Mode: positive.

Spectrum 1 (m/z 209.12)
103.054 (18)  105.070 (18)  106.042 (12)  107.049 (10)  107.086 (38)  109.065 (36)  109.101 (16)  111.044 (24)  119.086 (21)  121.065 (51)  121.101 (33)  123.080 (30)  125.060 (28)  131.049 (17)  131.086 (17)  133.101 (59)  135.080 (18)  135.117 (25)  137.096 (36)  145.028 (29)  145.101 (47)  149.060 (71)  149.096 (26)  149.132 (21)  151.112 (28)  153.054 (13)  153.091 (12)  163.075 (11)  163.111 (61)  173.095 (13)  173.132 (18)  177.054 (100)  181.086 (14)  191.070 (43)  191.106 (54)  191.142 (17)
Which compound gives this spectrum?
No formula scored well. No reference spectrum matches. It comes off at 2.7 min.

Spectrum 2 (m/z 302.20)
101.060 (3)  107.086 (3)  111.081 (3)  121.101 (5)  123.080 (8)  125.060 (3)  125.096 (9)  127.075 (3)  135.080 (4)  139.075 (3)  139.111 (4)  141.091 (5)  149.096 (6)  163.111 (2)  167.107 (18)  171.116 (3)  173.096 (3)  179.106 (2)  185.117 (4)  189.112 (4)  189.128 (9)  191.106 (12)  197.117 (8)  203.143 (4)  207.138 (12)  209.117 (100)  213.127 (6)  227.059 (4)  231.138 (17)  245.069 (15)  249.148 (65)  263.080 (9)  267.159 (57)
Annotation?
Small ions: 125.096 C8H13O+, 123.080 C8H11O+. No formula scored well. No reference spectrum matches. It comes off at 2.7 min.

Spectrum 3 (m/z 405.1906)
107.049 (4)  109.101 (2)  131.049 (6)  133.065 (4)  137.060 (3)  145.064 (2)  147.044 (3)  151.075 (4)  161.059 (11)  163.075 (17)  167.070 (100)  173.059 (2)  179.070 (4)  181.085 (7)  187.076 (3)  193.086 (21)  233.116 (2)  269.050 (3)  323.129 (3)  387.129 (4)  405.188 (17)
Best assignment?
No formula scored well. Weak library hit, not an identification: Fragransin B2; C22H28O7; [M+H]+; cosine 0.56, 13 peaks. It comes off at 2.7 min.

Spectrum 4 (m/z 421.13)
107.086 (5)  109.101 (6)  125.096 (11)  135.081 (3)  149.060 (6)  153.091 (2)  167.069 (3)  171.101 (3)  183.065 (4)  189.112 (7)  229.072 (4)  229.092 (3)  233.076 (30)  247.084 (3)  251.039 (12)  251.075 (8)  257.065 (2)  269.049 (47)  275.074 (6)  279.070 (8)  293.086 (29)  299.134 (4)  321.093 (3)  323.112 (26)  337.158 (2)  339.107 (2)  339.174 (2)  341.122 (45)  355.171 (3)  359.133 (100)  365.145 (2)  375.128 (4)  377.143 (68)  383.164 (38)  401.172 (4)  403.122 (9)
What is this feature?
Small ions: 125.096 C8H13O+, 109.101 C8H13+. No formula scored well. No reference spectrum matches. It comes off at 2.7 min.

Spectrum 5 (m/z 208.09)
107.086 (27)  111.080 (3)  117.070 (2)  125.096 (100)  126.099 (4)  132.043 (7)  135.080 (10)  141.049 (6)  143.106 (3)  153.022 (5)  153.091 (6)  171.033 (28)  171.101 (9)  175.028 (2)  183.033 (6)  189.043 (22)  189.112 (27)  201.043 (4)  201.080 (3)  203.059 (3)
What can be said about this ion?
Small ions: 135.080 C9H11O+, 107.086 C8H11+. No formula scored well. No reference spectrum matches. It comes off at 2.7 min.

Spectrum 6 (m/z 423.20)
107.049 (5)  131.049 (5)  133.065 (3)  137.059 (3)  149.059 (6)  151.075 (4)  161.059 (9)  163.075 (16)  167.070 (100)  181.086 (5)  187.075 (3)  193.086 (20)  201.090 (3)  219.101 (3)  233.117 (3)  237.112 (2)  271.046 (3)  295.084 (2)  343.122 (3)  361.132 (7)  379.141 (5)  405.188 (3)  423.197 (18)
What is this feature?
No formula scored well. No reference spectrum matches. It comes off at 2.7 min.

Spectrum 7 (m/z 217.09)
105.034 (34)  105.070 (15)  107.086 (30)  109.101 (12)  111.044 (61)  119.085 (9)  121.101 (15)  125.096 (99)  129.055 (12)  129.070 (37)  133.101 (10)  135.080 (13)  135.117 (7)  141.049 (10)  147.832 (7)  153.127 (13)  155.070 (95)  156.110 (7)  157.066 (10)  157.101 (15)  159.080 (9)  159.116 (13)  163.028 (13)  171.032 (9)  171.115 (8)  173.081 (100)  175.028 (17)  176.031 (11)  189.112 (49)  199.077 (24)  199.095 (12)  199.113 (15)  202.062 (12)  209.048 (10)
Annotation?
Small ions: 157.101 C12H13+, 155.070 C8H11O3+, 153.127 C10H17O+, 135.117 C10H15+, 129.055 C6H9O3+, 125.096 C8H13O+, 111.044 C6H7O2+, 109.101 C8H13+, 107.086 C8H11+. No formula scored well. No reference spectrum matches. It comes off at 2.7 min.

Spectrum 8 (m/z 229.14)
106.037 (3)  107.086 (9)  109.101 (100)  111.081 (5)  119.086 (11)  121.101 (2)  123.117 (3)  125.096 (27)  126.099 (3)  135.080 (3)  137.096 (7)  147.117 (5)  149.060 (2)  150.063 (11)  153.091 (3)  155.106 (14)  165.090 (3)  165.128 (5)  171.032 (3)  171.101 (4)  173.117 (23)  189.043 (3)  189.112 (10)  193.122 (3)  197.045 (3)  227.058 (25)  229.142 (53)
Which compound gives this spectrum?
Small ions: 173.117 C9H17O3+, 155.106 C9H15O2+. No formula scored well. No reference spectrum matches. It comes off at 2.7 min.

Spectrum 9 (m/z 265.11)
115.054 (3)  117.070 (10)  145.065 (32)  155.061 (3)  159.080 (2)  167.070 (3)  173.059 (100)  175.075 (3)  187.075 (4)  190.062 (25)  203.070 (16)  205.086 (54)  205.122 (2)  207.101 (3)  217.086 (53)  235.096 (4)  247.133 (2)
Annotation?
Probably not a sample metabolite as such: calcium adduct ion, CaC11H19N3O2+. Confidence 0.63. It comes off at 2.8 min.

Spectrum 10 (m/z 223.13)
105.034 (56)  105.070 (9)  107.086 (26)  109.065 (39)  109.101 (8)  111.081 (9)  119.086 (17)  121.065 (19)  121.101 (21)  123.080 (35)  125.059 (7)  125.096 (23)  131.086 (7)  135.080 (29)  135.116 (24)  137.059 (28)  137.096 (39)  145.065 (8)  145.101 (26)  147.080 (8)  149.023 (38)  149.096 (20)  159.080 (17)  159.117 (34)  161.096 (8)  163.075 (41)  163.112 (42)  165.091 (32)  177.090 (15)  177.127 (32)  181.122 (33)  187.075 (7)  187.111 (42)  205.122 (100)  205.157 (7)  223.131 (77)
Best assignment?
Small ions: 149.096 C10H13O+, 125.096 C8H13O+, 111.081 C7H11O+, 109.101 C8H13+. No formula scored well. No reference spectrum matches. It comes off at 2.8 min.

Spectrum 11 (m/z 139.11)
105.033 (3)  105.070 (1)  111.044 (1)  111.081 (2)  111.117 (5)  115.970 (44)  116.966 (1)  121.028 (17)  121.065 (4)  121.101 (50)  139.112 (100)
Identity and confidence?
Small ions: 111.117 C8H15+. No formula scored well. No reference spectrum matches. It comes off at 2.8 min.

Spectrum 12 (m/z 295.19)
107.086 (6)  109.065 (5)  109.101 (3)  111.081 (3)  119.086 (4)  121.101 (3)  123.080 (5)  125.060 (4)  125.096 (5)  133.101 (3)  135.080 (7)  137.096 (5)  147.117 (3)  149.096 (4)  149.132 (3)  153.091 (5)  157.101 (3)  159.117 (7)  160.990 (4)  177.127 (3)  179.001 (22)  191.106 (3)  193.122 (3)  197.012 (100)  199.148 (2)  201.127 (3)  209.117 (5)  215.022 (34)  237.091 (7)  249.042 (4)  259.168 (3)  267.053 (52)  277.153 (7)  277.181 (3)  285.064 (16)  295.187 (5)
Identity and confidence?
Small ions: 159.117 C12H15+, 137.096 C9H13O+, 135.080 C9H11O+, 125.096 C8H13O+, 107.086 C8H11+. No formula scored well. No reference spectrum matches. It comes off at 2.8 min.

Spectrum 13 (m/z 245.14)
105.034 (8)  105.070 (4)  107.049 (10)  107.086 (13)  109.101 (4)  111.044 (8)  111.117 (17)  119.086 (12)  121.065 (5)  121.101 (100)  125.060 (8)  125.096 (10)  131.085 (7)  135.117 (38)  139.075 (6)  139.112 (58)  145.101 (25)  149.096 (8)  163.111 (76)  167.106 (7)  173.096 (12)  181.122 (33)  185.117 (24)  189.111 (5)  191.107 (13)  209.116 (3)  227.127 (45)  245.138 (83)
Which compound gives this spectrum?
Small ions: 139.112 C9H15O+, 135.117 C10H15+, 125.096 C8H13O+, 125.060 C7H9O2+, 111.117 C8H15+, 111.044 C6H7O2+, 107.086 C8H11+. No formula scored well. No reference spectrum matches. It comes off at 2.8 min.

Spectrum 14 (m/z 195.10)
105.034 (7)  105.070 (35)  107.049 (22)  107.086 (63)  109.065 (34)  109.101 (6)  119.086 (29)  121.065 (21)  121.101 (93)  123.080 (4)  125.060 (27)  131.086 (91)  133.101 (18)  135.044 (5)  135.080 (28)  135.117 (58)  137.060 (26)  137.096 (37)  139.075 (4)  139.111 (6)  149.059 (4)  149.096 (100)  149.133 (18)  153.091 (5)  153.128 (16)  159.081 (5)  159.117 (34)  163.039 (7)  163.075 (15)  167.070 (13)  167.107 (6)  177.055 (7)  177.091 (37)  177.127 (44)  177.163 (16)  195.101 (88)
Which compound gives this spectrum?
Small ions: 167.107 C10H15O2+, 149.096 C10H13O+, 137.096 C9H13O+, 137.060 C8H9O2+, 135.117 C10H15+, 135.080 C9H11O+, 133.101 C10H13+, 131.086 C10H11+, 125.060 C7H9O2+, 121.065 C8H9O+, 119.086 C9H11+, 109.101 C8H13+, 109.065 C7H9O+, 107.086 C8H11+, 107.049 C7H7O+, 105.070 C8H9+. No formula scored well. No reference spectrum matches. It comes off at 2.8 min.

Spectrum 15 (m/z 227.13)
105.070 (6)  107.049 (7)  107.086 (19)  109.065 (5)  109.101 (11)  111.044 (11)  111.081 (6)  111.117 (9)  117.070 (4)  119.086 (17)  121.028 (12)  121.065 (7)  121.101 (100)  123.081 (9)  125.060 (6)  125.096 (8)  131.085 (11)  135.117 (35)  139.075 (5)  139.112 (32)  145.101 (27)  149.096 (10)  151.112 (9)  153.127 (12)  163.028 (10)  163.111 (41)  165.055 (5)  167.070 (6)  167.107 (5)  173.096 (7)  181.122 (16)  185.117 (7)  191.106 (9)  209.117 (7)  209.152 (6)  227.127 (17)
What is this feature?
Small ions: 135.117 C10H15+, 125.060 C7H9O2+, 119.086 C9H11+, 111.117 C8H15+, 109.101 C8H13+, 107.086 C8H11+, 105.070 C8H9+. No formula scored well. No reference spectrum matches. It comes off at 2.8 min.

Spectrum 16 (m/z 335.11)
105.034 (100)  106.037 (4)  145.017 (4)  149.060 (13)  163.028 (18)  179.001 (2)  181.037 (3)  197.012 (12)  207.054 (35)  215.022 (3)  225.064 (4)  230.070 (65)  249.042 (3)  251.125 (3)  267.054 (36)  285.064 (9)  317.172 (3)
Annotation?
Reads as metal adduct ion. Confidence 0.52. It comes off at 2.8 min.

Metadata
Organisms in the study include: Homo sapiens, Felis catus
Instrument: qExactive
Sample: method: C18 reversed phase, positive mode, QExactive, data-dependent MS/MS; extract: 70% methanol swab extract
Data set: Fermentation Festival Samples GNPS
